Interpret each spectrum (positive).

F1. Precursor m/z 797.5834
184.0736:999 86.0971:224[C5H12N+] 125.0001:103 185.0773:75 146.9820:68[C2H5NaO4P+] 544.3389:43[C26H52NNaO7P+] 60.0817:37 785.5812:30 71.0737:30 186.0776:24 797.5851:21[C42H83N2NaO8P+ precursor] 786.5879:20
Annotation: Tentative composition C42H83N2NaO8P+. This ion alone may not settle the call. Estimated probability 0.51. Retention 7.8 min.

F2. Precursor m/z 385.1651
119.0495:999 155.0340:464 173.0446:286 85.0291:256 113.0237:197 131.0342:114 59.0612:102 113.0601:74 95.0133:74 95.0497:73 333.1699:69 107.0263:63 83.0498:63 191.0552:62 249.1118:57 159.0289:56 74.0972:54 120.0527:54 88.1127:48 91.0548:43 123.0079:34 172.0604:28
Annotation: By mass alone: 113.0237 C5H5O3+, 95.0497 C6H7O+, 95.0133 C5H3O2+, 85.0291 C4H5O2+, 83.0498 C5H7O+, 74.0972 C4H12N+, 59.0612 C2H7N2+. Retention 0.8 min.

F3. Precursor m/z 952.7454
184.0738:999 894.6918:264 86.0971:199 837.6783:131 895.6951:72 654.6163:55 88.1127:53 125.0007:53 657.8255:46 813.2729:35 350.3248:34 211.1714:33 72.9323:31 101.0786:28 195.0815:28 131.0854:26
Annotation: By mass alone: 88.1127 C5H14N+, 86.0971 C5H12N+. Retention 11.4 min.

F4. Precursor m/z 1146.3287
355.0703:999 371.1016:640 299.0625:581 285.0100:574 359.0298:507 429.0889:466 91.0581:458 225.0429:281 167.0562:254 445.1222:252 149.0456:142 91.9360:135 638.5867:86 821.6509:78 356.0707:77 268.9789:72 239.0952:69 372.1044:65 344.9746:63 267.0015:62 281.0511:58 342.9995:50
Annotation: Likely siloxane background ion. Estimated probability 0.95. Retention 10.7 min.

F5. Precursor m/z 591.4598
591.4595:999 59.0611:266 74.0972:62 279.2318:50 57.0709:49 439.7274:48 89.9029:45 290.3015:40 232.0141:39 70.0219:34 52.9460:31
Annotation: By mass alone: 74.0972 C4H12N+, 59.0611 C2H7N2+, 57.0709 C4H9+. Retention 5.3 min.

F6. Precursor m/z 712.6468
57.0708:999[C4H9+] 550.4922:616 438.3665:293 440.3816:287 439.3746:267 551.4958:240 95.0863:211[C7H11+] 81.0707:207[C6H9+] 58.0742:193 83.0863:177[C6H11+] 437.3626:176 69.0708:163[C5H9+] 59.0613:145 369.3528:145[C27H45+] 71.0864:142[C5H11+] 549.4861:135 67.0550:128[C5H7+] 109.1017:113[C8H13+] 99.1176:98[C7H15+] 88.1127:93 412.3513:92 466.3997:82
Annotation: Tentative composition C43H86NO6+. Estimated probability 0.76. Retention 11.8 min.

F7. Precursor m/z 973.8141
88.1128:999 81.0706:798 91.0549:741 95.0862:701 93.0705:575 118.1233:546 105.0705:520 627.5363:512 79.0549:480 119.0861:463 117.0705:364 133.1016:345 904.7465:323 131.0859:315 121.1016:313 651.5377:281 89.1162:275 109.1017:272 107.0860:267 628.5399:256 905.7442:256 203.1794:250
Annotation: By mass alone: 133.1016 C10H13+, 131.0859 C10H11+, 121.1016 C9H13+, 119.0861 C9H11+, 118.1233 C6H16NO+, 117.0705 C9H9+, 109.1017 C8H13+, 107.0860 C8H11+, 105.0705 C8H9+, 95.0862 C7H11+, 93.0705 C7H9+, 91.0549 C7H7+, 88.1128 C5H14N+, 81.0706 C6H9+, 79.0549 C6H7+. Commonly read as 91.0549 (benzyl or tropylium), though other structures fit. Retention 12.8 min.

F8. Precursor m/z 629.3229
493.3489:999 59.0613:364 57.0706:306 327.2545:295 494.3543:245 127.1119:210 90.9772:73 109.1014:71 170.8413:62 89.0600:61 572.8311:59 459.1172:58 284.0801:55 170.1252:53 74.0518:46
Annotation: By mass alone: 109.1014 C8H13+, 89.0600 C4H9O2+, 59.0613 C2H7N2+, 57.0706 C4H9+. Retention 4.7 min.

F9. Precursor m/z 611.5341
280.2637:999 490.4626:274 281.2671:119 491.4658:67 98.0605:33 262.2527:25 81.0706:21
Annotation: Ranked ion formulas (unconfirmed): C36H71N2O5+, score 0.33. Retention 7.6 min.

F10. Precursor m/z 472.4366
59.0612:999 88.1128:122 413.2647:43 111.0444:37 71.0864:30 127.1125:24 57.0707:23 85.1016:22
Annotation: Tentative composition C28H58NO4+. Much of the strong signal is not assigned to this ion. Retention 5.4 min.

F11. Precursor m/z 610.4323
59.0613:999 151.0755:818[C9H11O2+] 417.3732:254[C28H49O2+] 88.1126:141 167.0711:94[C9H11O3+] 355.0705:85 141.0187:44[C6H5O4+] 175.0755:39 152.0790:35 83.0861:34 557.3875:31 91.0577:29 69.0706:28 217.0869:28 418.3801:26 285.0108:25 95.0858:24 85.0287:24 525.9727:23 111.1171:23 481.5027:21 415.0361:20
Annotation: Ion C34H60NO8+, likely [M+NH4]+ of C34H56O8; structure open. Estimated probability 0.96. Retention 3.7 min.
Chance of each structure for C34H56O8 [M+NH4]+: 0.11 Cc1c(OC2OC(C(=O)O)C(O)C(O)C2O)cc2c(c1C)OC(C)(CCCC(C)CCCC(C)CCCC(C)C)CC2 (in silico); 0.89 other

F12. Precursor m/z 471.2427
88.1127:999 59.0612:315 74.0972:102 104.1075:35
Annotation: By mass alone: 88.1127 C5H14N+, 74.0972 C4H12N+, 59.0612 C2H7N2+. Ranked ion formulas (unconfirmed): C33H31N2O+, score 0.30. Retention 1.0 min.

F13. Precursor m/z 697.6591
360.3235:999[C22H43NNaO+] 59.0612:317[C2H7N2+] 361.3275:186 88.1130:53[C5H14N+] 155.0423:53 654.6960:49 67.8841:45 57.0711:44[C4H9+] 201.1636:44 143.9349:42
Annotation: Tentative composition C44H86N2NaO2+. Estimated probability 0.64. Retention 4.3 min.

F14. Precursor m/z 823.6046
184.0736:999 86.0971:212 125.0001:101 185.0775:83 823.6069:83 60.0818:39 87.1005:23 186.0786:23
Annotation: Tentative composition C47H85NO8P+. Retention 8.6 min.

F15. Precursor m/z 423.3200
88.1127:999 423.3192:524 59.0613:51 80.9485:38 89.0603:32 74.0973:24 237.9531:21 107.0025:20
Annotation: By mass alone: 88.1127 C5H14N+, 59.0613 C2H7N2+. Ranked ion formulas (unconfirmed): C24H43N2O4+, score 0.28. Retention 3.0 min.

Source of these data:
Organism or sample type: Homo sapiens
Study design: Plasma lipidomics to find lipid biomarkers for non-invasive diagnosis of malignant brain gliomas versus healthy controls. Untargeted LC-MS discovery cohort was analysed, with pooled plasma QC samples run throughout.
Extract: chloroform/methanol (2:1)
Material: plasma
Dataset: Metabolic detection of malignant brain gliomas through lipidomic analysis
Keywords: Malignant brain gliomas, Lipidomics
